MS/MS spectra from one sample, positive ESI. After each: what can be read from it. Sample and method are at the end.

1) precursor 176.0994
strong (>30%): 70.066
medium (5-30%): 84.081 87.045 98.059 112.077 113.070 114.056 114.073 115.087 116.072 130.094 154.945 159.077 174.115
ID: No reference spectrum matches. No formula scored well. Low-mass fragments fit 115.087 C5H11N2O+. Retention 0.3 min.

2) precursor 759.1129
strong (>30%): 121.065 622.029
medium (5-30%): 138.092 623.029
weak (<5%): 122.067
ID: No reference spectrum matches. No formula scored well. Low-mass fragments fit 138.092 C8H12NO+, 121.065 C8H9O+. Retention 0.7 min.

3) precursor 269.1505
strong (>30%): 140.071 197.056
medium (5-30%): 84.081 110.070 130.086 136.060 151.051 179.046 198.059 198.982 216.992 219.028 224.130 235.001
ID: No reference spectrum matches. Ranked ion formulas (unconfirmed): C13H21N2O4+, score 0.26. Precursor loses CH3NO to 224.130. Low-mass fragments fit 140.071 C7H10NO2+, 84.081 C5H10N+. Retention 0.8 min.

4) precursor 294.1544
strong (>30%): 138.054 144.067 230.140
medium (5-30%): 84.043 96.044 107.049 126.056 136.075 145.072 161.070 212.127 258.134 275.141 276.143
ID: Composition C12H24NO7+; not identified further. This scan alone may not settle the call. Estimated probability 0.92. Retention 0.8 min.
Fragment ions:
m/z 276.143 C12H22NO6+ (loss of H2O)
m/z 258.134 C12H20NO5+ (loss of 2 H2O)
m/z 230.140 C11H20NO4+ (loss of CH2O2 + H2O)
m/z 144.067 C6H10NO3+ (loss of C6H14O4)
m/z 138.054 C7H8NO2+ (loss of C5H16O5)
m/z 136.075 C8H10NO+ (loss of C4H14O6)
m/z 126.056 C6H8NO2+ (loss of C6H16O5)
m/z 107.049 C7H7O+ (loss of C5H17NO6)
m/z 96.044 C5H6NO+ (loss of C7H18O6)

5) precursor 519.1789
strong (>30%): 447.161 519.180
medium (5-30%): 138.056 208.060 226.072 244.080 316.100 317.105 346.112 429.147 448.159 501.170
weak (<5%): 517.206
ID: Likely (NAG)(NAM)-None, CC(=O)NC1C(OC2C(CO)OC(O)C(NC(C)=O)C2OC(C)C(=O)O)OC(CO)C(O)C1O (C19H32N2O13, [M+Na]+). Likely class: Organooxygen compounds. Estimated probability 0.73. Retention 0.9 min.
Fragment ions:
m/z 519.180 precursor
m/z 501.170 C19H30N2NaO12+ (loss of H2O)
m/z 448.159 C19H28O12+•
m/z 447.161 C18H27N2O11+ (loss of CH5NaO2)
m/z 429.147 C16H26N2NaO10+ (loss of C3H6O3)
m/z 346.112 C12H21NNaO9+ (loss of C7H11NO4)
m/z 316.100 C11H19NNaO8+
m/z 244.080 C8H15NNaO6+
m/z 226.072 C10H12NO5+
m/z 208.060 C10H10NO4+
m/z 138.056 C7H8NO2+
Chance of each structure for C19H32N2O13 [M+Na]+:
(NAG)(NAM)-None, CC(=O)NC1C(OC2C(CO)OC(O)C(NC(C)=O)C2OC(C)C(=O)O)OC(CO)C(O)C1O, p=73%
CC(=O)NC(C=O)C(OC(C)C(=O)O)C(OC1OC(CO)C(O)C(O)C1NC(C)=O)C(O)CO, p=10%
beta-MurNAc-(1->4)-GlcpNAc, CC(=O)NC1C(O)OC(CO)C(OC2OC(CO)C(O)C(OC(C)C(=O)O)C2NC(C)=O)C1O, p=3%
other, p=14%

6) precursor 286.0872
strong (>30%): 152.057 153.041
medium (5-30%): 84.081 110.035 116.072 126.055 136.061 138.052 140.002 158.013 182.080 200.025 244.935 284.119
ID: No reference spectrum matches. No formula scored well. Low-mass fragments fit 126.055 C6H8NO2+, 110.035 C4H4N3O+, 84.081 C5H10N+. Retention 0.9 min.

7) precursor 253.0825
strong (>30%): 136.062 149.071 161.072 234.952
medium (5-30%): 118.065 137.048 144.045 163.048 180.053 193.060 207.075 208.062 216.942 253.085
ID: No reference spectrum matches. No formula scored well. Precursor loses CH3NO to 208.062. Low-mass fragments fit 136.062 C5H6N5+, 118.065 C8H8N+. Retention 1.0 min.

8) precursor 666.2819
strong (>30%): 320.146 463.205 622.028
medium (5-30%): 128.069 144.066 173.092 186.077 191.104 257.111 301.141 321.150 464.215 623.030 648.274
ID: Likely formula C26H43N5O15 ([M+H]+, ion C26H44N5O15+). Estimated probability 0.96. Retention 1.2 min.
Fragment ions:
m/z 648.274 C26H42N5O14+ (loss of H2O)
m/z 464.215 C23H32N2O8+•
m/z 463.205 C18H31N4O10+
m/z 320.146 C12H22N3O7+
m/z 301.141 C13H21N2O6+
m/z 191.104 C7H15N2O4+
m/z 186.077 C9H8N5+
m/z 173.092 C7H13N2O3+
m/z 144.066 C6H10NO3+
Chance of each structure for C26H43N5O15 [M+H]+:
CC(=O)NC1C(O)OC(CO)C(O)C1OC(C)C(=O)NC(C)C(=O)NC(CCC(=O)NC(CCCC(N)C(=O)O)C(=O)O)C(=O)O, p=46%
CC(=O)NC(C=O)C(OC(C)C(=O)NC(C)C(=O)NC(CCC(=O)NC(CCCC(N)C(=O)O)C(=O)O)C(=O)O)C(O)C(O)CO, p=14%
CC(=O)NC1C(O)OC(CO)C(OC(C)C(=O)NC(C)C(=O)NC(CCC(=O)NC(CCCC(N)C(=O)O)C(=O)O)C(=O)O)C1O, p=4%
CC(=O)NC1C(O)OC(CO)C(O)C1OC(C)C(=O)NC(C)C(=O)NC(CCC(=O)O)C(=O)NC(CCCC(N)C(=O)O)C(=O)O, p=4%
other, p=32%

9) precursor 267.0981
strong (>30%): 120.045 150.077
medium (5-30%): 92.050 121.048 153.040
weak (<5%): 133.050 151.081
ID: Tentatively Aminobenzoyl-glutamate, Nc1ccc(C(=O)NC(CCC(=O)O)C(=O)O)cc1 (C12H14N2O5, [M+H]+). Likely class: Carboxylic acids and derivatives. Estimated probability 0.62. Retention 1.5 min.
Fragment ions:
m/z 133.050 C5H9O4+ (loss of C7H6N2O)
m/z 120.045 C7H6NO+ (loss of C5H9NO4)
m/z 92.050 C6H6N+ (loss of C6H9NO5)
Chance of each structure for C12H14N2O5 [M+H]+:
Aminobenzoyl-glutamate, Nc1ccc(C(=O)NC(CCC(=O)O)C(=O)O)cc1, p=62%
other, p=38%

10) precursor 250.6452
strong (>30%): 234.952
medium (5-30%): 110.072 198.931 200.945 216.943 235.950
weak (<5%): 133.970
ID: Likely inorganic or metal-containing ion. Estimated probability 0.80. Retention 2.3 min.

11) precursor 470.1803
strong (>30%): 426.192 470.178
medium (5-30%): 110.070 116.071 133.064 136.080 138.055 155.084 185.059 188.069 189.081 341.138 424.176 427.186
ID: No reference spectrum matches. No formula scored well. Precursor loses CH2O2 to 424.176, C5H7NO3 to 341.138. Low-mass fragments fit 116.071 C5H10NO2+. Retention 2.8 min.

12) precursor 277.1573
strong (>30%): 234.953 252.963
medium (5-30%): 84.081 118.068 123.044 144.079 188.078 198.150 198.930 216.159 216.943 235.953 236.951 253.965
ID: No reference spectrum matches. No formula scored well. Low-mass fragments fit 84.081 C5H10N+. Retention 3.1 min.

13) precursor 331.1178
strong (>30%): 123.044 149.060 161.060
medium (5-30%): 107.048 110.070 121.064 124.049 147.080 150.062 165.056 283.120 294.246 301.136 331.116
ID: Likely formula C18H18O6 ([M+H]+, ion C18H19O6+). Estimated probability 0.74. Retention 3.6 min.
Fragment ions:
m/z 331.116 precursor
m/z 161.060 C10H9O2+ (loss of C8H10O4)
m/z 149.060 C9H9O2+ (loss of C9H10O4)
m/z 123.044 C7H7O2+
m/z 121.064 C8H9O+

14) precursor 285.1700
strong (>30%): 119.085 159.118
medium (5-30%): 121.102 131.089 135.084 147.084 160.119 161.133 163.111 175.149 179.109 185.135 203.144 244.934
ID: Best ion formula, uncertain: C15H25O5+. This ion alone may not settle the call. Estimated probability 0.72. Retention 3.7 min.
Fragment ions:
m/z 175.149 C13H19+ (loss of C2H6O5)
m/z 161.133 C12H17+ (loss of C3H8O5)
m/z 159.118 C12H15+ (loss of C3H10O5)
m/z 121.102 C9H13+ (loss of C6H12O5)
m/z 119.085 C9H11+ (loss of C6H14O5)

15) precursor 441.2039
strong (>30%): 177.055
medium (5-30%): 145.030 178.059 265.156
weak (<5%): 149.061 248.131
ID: Likely Diferuloyl putrescine, COc1cc(C=CC(=O)NCCCCNC(=O)C=Cc2ccc(O)c(OC)c2)ccc1O (C24H28N2O6, [M+H]+). Likely class: Cinnamic acids and derivatives. This scan alone may not settle the call. Estimated probability 0.78. Retention 4.4 min.
Fragment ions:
m/z 265.156 C14H21N2O3+ from *NCCCCNC(=O)C=Cc1ccc(O)c(OC)c1
m/z 177.055 C10H9O3+ feruloyl acylium
Chance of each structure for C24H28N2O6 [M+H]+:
Diferuloyl putrescine, COc1cc(C=CC(=O)NCCCCNC(=O)C=Cc2ccc(O)c(OC)c2)ccc1O, p=78%
other, p=22%

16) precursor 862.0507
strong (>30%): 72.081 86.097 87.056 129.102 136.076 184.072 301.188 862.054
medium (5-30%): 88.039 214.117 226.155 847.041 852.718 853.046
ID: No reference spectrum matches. No formula scored well. Low-mass fragments fit 136.076 C8H10NO+, 129.102 C6H13N2O+, 88.039 C3H6NO2+, 86.097 C5H12N+, 72.081 C4H10N+. Retention 4.4 min.

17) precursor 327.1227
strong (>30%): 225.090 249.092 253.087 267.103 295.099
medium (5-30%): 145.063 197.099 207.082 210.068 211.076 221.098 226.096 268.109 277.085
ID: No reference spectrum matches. No formula scored well. Retention 4.5 min.

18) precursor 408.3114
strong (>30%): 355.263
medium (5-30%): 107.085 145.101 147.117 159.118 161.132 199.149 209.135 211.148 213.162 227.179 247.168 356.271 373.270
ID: Tentatively 7alpha-hydroxy-3-oxo-5beta-cholan-24-oate, CC(CCC(=O)O)C1CCC2C3C(O)CC4CC(=O)CCC4(C)C3CCC12C or a related isomer (C24H38O4, [M+NH4]+). Likely class: Steroids and steroid derivatives. Estimated probability 0.66. Retention 4.9 min.
Fragment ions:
m/z 356.271 C24H36O2+•
m/z 355.263 C24H35O2+ (loss of 2 H2O + NH3)
m/z 211.148 C16H19+ (loss of C8H23NO4)
m/z 199.149 C15H19+
m/z 161.132 C12H17+
m/z 159.118 C12H15+
m/z 147.117 C11H15+
m/z 145.101 C11H13+
m/z 107.085 C8H11+
Chance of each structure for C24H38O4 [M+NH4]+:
Apocholic acid, CC(CCC(=O)O)C1CCC2=C3CCC4CC(O)CCC4(C)C3CC(O)C21C, p=30%
7alpha-hydroxy-3-oxo-5beta-cholan-24-oate, CC(CCC(=O)O)C1CCC2C3C(O)CC4CC(=O)CCC4(C)C3CCC12C, p=12%
other, p=58%

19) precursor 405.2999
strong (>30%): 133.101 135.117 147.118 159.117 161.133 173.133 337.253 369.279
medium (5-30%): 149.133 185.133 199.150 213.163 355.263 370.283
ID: [M+H]+ of C25H40O4; probably COC(=O)CCC(C)C1CCC2C3CC(=O)C4CC(O)CCC4(C)C3CCC12C or a near isomer. Likely class: Steroids and steroid derivatives. Estimated probability 0.84. Retention 5.8 min.
Fragment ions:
m/z 369.279 C25H37O2+ (loss of 2 H2O)
m/z 355.263 C24H35O2+ (loss of CH6O2)
m/z 337.253 C24H33O+ (loss of CH8O3)
m/z 213.163 C16H21+ (loss of C9H20O4)
m/z 185.133 C14H17+
m/z 173.133 C13H17+
m/z 161.133 C12H17+
m/z 159.117 C12H15+
m/z 149.133 C11H17+
m/z 147.118 C11H15+
m/z 135.117 C10H15+
m/z 133.101 C10H13+
Chance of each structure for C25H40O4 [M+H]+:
COC(=O)CCC(C)C1CCC2C3C(=O)CC4CC(O)CCC4(C)C3CCC12C, p=24%
COC(=O)CCC(C)C1CCC2C3CC(=O)C4CC(O)CCC4(C)C3CCC12C, p=8%
other, p=68%

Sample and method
Source: Mus musculus
Acquired on: maXis
Study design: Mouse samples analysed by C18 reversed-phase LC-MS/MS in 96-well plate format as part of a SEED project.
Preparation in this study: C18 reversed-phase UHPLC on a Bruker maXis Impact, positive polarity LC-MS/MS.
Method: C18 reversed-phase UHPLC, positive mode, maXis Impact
Data set: SEED - select analysis files
Tags: SEED
Repository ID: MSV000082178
